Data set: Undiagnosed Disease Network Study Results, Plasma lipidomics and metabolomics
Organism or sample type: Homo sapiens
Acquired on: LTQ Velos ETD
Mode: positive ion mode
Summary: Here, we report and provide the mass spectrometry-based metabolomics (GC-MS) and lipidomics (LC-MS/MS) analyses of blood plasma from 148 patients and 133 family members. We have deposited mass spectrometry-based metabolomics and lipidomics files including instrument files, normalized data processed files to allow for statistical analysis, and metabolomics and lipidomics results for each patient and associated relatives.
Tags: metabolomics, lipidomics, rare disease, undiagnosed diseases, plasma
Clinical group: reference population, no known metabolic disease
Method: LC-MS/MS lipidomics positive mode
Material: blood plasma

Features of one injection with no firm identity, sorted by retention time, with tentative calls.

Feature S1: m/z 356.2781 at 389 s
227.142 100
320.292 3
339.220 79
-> The ion is C20H38NO4+. This scan alone may not settle the call. Some main peaks are unassigned, so the spectrum may be mixed.

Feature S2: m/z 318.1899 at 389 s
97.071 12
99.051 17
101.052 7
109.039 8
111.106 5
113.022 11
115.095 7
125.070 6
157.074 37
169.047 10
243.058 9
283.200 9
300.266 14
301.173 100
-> The ion is C15H28NO6+. This scan alone may not settle the call. Some main peaks are unassigned, so the spectrum may be mixed.

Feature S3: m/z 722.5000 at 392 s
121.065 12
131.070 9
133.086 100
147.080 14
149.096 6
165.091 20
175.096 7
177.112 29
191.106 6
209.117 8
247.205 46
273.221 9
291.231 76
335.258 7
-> [M+NH4]+ of C37H68O12; a weak lead is CCCCCCCCCc1ccc(OCCOCCOCCOCCOCCOCCOCCOCCOCCOCCOCCO)cc1 or something close to it. Class: Phenol ethers.
Structure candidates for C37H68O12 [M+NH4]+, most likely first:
CCCCCCCCCc1ccc(OCCOCCOCCOCCOCCOCCOCCOCCOCCOCCOCCO)cc1: 39%
CCCCCCC(C)(C)c1ccc(OCCOCCOCCOCCOCCOCCOCCOCCOCCOCCOCCO)cc1: 5%
CCC(C)CCC(CC)c1ccc(OCCOCCOCCOCCOCCOCCOCCOCCOCCOCCOCCO)cc1: 5%
CCCCCC(C)(CC)c1ccc(OCCOCCOCCOCCOCCOCCOCCOCCOCCOCCOCCO)cc1: 4%
other: 47%
Annotated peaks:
121.065 = C8H9O+
131.070 = C6H11O3+
133.086 = C6H13O3+
147.080 = C10H11O+
149.096 = C10H13O+
165.091 = C10H13O2+
175.096 = C8H15O4+
177.112 = C8H17O4+
191.106 = C12H15O2+
209.117 = C12H17O3+
247.205 = C17H27O+
273.221 = C19H29O+
291.231 = C19H31O2+
335.258 = C21H35O3+

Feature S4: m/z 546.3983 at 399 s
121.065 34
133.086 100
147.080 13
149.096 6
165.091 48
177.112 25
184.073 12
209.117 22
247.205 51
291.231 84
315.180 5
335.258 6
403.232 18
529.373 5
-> [M+NH4]+ of C29H52O8; a weak lead is CCCCCCCCCc1ccc(OCCOCCOCCOCCOCCOCCOCCO)cc1 or something close to it.
Structure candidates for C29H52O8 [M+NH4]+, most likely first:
CCCCCCCCCc1ccc(OCCOCCOCCOCCOCCOCCOCCO)cc1: 21%
CCCCCCC(C)(C)c1ccc(OCCOCCOCCOCCOCCOCCOCCO)cc1: 17%
other: 62%
Annotated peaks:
121.065 = C8H9O+
147.080 = C10H11O+
149.096 = C10H13O+
165.091 = C10H13O2+
184.073 = C9H12O4+•
209.117 = C12H17O3+
247.205 = C17H27O+
291.231 = C19H31O2+
315.180 = C16H27O6+
403.232 = C20H35O8+
529.373 = C29H53O8+ loss of NH3

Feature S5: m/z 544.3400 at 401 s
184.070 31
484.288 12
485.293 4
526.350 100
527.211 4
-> Tentative composition C28H51NO7P+. This scan alone may not settle the call. Some main peaks are unassigned, so the spectrum may be mixed.

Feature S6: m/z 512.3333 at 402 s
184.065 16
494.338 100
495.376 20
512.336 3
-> The ion is C24H51NO8P+. This scan alone may not settle the call. Some main peaks are unassigned, so the spectrum may be mixed.

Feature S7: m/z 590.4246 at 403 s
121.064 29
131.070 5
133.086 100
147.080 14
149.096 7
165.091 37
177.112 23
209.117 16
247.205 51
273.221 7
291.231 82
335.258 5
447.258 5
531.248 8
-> [M+NH4]+ of C31H56O9; a weak lead is CCCCCCCCCc1ccc(OCCOCCOCCOCCOCCOCCOCCOCCO)cc1 or something close to it.
Structure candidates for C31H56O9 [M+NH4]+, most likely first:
CCCCCCCCCc1ccc(OCCOCCOCCOCCOCCOCCOCCOCCO)cc1: 40%
CCCCCCC(C)(C)c1ccc(OCCOCCOCCOCCOCCOCCOCCOCCO)cc1: 8%
CCCCC(CCCC)c1ccc(OCCOCCOCCOCCOCCOCCOCCOCCO)cc1: 4%
CCC(C)CCC(CC)c1ccc(OCCOCCOCCOCCOCCOCCOCCOCCO)cc1: 4%
other: 44%
Annotated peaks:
121.064 = C8H9O+
131.070 = C6H11O3+
147.080 = C10H11O+
149.096 = C10H13O+
165.091 = C10H13O2+
209.117 = C12H17O3+
247.205 = C17H27O+
273.221 = C19H29O+
291.231 = C19H31O2+
447.258 = C22H39O9+

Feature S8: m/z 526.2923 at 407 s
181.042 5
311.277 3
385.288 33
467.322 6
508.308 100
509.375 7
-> Tentative composition C30H36N7O2+. This scan alone may not settle the call.

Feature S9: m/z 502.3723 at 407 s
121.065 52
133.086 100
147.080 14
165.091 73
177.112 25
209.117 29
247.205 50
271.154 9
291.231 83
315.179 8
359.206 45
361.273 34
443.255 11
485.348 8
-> [M+NH4]+ of C27H48O7; a weak lead is CCCCCCCCCc1ccc(OCCOCCOCCOCCOCCOCCO)cc1 or something close to it. Class: Benzene and substituted derivatives.
Structure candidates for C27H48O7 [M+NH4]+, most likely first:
CCCCCCCCCc1ccc(OCCOCCOCCOCCOCCOCCO)cc1: 37%
CCCCCCC(C)(C)c1ccc(OCCOCCOCCOCCOCCOCCO)cc1: 29%
CCC(C)CCC(CC)c1ccc(OCCOCCOCCOCCOCCOCCO)cc1: 4%
other: 30%
Annotated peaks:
121.065 = C8H9O+
147.080 = C10H11O+
165.091 = C10H13O2+
209.117 = C12H17O3+
247.205 = C17H27O+
271.154 = C14H23O5+
315.179 = C16H27O6+
359.206 = C18H31O7+
485.348 = C27H49O7+ loss of NH3

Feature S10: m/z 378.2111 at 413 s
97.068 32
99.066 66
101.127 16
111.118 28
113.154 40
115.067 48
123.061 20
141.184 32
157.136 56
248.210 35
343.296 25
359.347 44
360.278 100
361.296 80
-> Tentative composition C17H32NO8+. This scan alone may not settle the call. Some main peaks are unassigned, so the spectrum may be mixed.

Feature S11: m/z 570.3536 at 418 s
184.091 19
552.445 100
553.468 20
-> Tentative composition C30H53NO7P+. This scan alone may not settle the call. Some main peaks are unassigned, so the spectrum may be mixed.

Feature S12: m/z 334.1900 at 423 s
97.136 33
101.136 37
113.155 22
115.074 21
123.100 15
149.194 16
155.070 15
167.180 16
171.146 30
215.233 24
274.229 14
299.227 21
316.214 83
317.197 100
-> Small ions: 155.070 C8H11O3+.

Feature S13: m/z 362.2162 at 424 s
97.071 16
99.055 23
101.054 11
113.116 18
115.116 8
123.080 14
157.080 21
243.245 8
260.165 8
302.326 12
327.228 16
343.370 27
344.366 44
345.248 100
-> The ion is C17H32NO7+. This scan alone may not settle the call. Some main peaks are unassigned, so the spectrum may be mixed.

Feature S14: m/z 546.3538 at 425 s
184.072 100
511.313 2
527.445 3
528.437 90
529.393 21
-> Tentatively the lipid LPC 20:3 (C28H52NO7P, [M+H]+). Some main peaks are unassigned, so the spectrum may be mixed.

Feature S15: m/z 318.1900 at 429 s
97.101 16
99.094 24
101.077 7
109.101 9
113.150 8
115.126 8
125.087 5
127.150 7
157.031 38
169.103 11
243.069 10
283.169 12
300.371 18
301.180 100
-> The ion is C15H28NO6+. This scan alone may not settle the call. Some main peaks are unassigned, so the spectrum may be mixed.

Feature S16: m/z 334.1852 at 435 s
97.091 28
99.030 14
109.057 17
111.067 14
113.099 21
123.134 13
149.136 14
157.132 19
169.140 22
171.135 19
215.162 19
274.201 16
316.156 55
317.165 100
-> The ion is C15H28NO7+. This scan alone may not settle the call.

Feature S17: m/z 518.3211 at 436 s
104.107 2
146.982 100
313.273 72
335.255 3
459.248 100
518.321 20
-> Tentatively the lipid LPC 16:0 (C24H50NO7P, [M+Na]+).
Annotated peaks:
146.982 = C2H5NaO4P+
313.273 = C19H37O3+
459.248 = C21H41NaO7P+ loss of C3H9N
518.321 = C24H50NNaO7P+ precursor

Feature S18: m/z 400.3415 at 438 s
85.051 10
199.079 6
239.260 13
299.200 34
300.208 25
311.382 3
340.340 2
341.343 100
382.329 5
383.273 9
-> Tentative composition C23H46NO4+. This scan alone may not settle the call.

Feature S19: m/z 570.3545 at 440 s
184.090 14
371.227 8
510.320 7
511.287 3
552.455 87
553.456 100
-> The ion is C30H53NO7P+. This scan alone may not settle the call. Some main peaks are unassigned, so the spectrum may be mixed.

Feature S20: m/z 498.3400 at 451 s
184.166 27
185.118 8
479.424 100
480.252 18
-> Tentative composition C27H48NO7+. This scan alone may not settle the call. Some main peaks are unassigned, so the spectrum may be mixed.

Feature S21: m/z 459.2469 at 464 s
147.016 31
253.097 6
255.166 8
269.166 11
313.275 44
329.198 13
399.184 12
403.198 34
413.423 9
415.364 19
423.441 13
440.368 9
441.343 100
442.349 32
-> Tentative composition C21H41NaO7P+. This scan alone may not settle the call.

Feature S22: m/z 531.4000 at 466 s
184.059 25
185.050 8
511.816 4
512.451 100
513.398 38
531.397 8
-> Tentative composition C33H55O5+. This scan alone may not settle the call. Some main peaks are unassigned, so the spectrum may be mixed.

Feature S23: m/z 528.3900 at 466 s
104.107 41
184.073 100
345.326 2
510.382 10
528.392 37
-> Small ions: 104.107 C5H14NO+. Formula candidates: C28H55N3O4P+ (94% of fragment height).

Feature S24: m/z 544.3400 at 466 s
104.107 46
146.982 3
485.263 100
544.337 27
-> Probably LPC 20:4, C28H50NO7P, as [M+H]+.
Annotated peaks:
104.107 = C5H14NO+
485.263 = C25H42O7P+ loss of C3H9N
544.337 = C28H51NO7P+ precursor

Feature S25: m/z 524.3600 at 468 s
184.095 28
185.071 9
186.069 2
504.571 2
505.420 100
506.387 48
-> The ion is C26H53NO7P+. What was isolated is the M+2 isotope of that ion.

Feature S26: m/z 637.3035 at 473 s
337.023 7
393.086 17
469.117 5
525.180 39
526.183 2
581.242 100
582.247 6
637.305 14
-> Tentative composition C33H51O8P2+. This ion alone may not settle the call.
Annotated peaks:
337.023 = C11H15O8P2+
393.086 = C15H23O8P2+
469.117 = C21H27O8P2+
525.180 = C25H35O8P2+
581.242 = C29H43O8P2+ loss of C4H8
637.305 = C33H51O8P2+ precursor

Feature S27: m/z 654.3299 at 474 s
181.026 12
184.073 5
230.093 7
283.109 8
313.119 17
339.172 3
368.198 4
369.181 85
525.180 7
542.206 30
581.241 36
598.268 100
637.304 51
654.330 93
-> Tentative composition C33H54NO8P2+. This scan alone may not settle the call.
Annotated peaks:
181.026 = C5H10O5P+
184.073 = C5H15NO4P+
230.093 = C10H17NO3P+
283.109 = C14H20O4P+
313.119 = C15H22O5P+
368.198 = C19H31NO4P+
369.181 = C19H30O5P+
525.180 = C25H35O8P2+
542.206 = C25H38NO8P2+
581.241 = C29H43O8P2+ loss of C4H11N
598.268 = C29H46NO8P2+ loss of C4H8
637.304 = C33H51O8P2+ loss of NH3
654.330 = C33H54NO8P2+ precursor

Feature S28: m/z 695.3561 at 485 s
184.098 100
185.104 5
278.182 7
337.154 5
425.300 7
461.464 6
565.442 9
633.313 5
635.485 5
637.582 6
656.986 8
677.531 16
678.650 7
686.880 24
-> Tentative composition C35H57N2O8P2+. This ion alone may not settle the call.

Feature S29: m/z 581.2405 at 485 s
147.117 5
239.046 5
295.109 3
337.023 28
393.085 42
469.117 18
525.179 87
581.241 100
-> Precursor loses C4H8 to 525.179. Small ions: 147.117 C11H15+. Formula candidates: C29H43O8P2+ (100% of fragment height).
